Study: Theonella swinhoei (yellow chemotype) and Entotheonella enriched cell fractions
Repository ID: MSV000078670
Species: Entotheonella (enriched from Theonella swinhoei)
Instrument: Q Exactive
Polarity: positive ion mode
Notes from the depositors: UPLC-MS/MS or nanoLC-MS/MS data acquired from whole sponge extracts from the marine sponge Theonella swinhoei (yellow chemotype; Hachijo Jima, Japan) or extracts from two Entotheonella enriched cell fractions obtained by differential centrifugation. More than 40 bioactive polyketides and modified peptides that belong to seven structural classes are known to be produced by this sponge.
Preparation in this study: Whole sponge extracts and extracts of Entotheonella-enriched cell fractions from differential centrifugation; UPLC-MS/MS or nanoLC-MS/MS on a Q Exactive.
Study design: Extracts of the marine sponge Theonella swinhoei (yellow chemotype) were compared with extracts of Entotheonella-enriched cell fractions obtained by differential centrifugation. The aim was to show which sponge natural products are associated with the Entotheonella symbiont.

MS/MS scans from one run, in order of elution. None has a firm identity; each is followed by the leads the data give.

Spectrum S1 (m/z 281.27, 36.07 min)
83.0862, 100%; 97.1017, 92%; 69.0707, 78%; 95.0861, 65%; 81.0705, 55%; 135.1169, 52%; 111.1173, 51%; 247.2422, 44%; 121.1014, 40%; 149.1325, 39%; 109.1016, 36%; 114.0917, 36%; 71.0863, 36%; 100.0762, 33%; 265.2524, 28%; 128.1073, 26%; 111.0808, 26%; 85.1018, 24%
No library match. No confident formula. Low-mass fragments fit 81.0705 C6H9+, 71.0863 C5H11+, 69.0707 C5H9+.

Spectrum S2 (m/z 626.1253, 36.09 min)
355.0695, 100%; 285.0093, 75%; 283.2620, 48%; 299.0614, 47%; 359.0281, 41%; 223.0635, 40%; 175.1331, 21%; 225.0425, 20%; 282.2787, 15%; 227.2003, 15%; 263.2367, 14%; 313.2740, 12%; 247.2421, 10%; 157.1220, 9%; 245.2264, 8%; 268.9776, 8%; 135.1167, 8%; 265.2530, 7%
Likely siloxane background ion. Confidence 0.95.

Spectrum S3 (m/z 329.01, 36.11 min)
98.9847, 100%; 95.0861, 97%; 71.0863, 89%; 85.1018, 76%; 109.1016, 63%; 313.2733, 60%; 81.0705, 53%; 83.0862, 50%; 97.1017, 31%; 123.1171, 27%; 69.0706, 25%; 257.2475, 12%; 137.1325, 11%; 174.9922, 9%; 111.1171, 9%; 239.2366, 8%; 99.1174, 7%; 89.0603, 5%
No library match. No confident formula. Low-mass fragments fit 123.1171 C9H15+, 109.1016 C8H13+, 97.1017 C7H13+, 95.0861 C7H11+, 85.1018 C6H13+, 83.0862 C6H11+, 81.0705 C6H9+, 71.0863 C5H11+.

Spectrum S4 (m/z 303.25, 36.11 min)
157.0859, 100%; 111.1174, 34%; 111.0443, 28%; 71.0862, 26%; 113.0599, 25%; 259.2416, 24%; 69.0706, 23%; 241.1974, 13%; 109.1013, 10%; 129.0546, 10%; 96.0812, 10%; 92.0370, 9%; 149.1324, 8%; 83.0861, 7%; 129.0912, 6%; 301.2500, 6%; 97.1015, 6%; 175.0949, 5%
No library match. No confident formula. Low-mass fragments fit 97.1015 C7H13+, 96.0812 C6H10N+, 83.0861 C6H11+, 71.0862 C5H11+, 69.0706 C5H9+.

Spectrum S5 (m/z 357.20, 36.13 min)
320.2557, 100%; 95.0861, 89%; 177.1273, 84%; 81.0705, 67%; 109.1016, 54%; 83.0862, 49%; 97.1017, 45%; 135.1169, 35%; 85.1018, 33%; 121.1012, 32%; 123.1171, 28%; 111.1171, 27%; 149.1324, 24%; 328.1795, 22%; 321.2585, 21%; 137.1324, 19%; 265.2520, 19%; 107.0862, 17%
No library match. No confident formula. Low-mass fragments fit 135.1169 C10H15+, 121.1012 C9H13+, 109.1016 C8H13+, 97.1017 C7H13+, 95.0861 C7H11+, 85.1018 C6H13+, 83.0862 C6H11+, 81.0705 C6H9+.

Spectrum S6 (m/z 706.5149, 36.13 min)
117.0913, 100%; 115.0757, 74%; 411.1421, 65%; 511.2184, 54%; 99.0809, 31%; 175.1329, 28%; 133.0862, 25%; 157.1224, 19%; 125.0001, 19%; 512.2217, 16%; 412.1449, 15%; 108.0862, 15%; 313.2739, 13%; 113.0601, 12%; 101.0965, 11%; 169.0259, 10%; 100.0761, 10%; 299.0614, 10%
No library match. No confident formula. Low-mass fragments fit 117.0913 C6H13O2+, 115.0757 C6H11O2+, 113.0601 C6H9O2+, 101.0965 C6H13O+, 100.0761 C5H10NO+, 99.0809 C6H11O+.

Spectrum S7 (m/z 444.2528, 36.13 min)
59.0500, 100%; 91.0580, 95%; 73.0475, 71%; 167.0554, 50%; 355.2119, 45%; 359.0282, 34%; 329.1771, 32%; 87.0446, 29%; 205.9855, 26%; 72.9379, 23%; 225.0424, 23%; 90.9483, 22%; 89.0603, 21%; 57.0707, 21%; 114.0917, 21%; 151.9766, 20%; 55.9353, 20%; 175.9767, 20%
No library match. No confident formula. Low-mass fragments fit 114.0917 C6H12NO+, 89.0603 C4H9O2+, 87.0446 C4H7O2+, 59.0500 C3H7O+. Commonly read as 89.0603 (polyethylene glycol unit), though other structures fit.

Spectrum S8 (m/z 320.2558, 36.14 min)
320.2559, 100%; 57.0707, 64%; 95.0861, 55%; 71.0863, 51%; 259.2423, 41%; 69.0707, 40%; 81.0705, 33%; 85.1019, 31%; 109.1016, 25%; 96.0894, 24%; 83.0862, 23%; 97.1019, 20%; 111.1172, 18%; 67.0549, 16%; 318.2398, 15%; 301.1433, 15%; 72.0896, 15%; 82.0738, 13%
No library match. No confident formula. Low-mass fragments fit 109.1016 C8H13+, 95.0861 C7H11+, 85.1019 C6H13+, 83.0862 C6H11+, 81.0705 C6H9+, 71.0863 C5H11+, 69.0707 C5H9+, 57.0707 C4H9+.
